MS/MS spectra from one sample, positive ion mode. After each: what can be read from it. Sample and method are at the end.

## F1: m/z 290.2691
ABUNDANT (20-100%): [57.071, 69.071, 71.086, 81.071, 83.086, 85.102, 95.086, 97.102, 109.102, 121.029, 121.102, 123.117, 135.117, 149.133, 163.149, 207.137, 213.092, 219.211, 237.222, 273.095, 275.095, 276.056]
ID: Ion formula probably C16H36NO3+. Eluted at 27.9 min.
Peak formulas, by exact mass: 57.071 = C4H9+ | 69.071 = C5H9+ | 71.086 = C5H11+ | 81.071 = C6H9+ | 83.086 = C6H11+ | 85.102 = C6H13+ | 95.086 = C7H11+ loss of C9H25NO3 | 97.102 = C7H13+ loss of C9H23NO3 | 109.102 = C8H13+ loss of C8H23NO3 | 121.102 = C9H13+ loss of C7H23NO3 | 123.117 = C9H15+ loss of C7H21NO3 | 135.117 = C10H15+ loss of C6H21NO3 | 149.133 = C11H17+ loss of C5H19NO3 | 219.211 = C16H27+ loss of H9NO3 | 237.222 = C16H29O+ loss of 2 H2O + NH3

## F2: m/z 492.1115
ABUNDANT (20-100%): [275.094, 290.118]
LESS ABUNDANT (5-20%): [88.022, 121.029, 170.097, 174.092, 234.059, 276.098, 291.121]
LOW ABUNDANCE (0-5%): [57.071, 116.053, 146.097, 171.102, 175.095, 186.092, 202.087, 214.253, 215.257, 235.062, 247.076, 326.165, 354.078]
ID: Formula candidates: C26H22NO7S+ 0.62; C18H26N3O9S2+ 0.10. The first would be C26H21NO7S as [M+H]+. If C26H22NO7S+: fragment formulas: 290.118 C19H16NO2+, 234.059 C12H12NO2S+, 121.029 C7H5O2+, 88.022 C3H6NS+. Eluted at 27.9 min.

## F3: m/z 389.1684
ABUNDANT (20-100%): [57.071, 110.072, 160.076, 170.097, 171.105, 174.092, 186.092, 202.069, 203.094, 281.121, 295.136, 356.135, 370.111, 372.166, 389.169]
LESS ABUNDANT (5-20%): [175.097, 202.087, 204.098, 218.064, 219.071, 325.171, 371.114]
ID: By mass alone: 110.072 C5H8N3+, 57.071 C4H9+. Eluted at 27.9 min.

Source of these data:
Source given for the study: environmental samples
Study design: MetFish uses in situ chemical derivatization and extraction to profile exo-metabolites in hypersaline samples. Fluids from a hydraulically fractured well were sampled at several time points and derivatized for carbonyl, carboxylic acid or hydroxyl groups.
Sample metadata: material: fracking fluid; method: amino acid targeted analysis
Project: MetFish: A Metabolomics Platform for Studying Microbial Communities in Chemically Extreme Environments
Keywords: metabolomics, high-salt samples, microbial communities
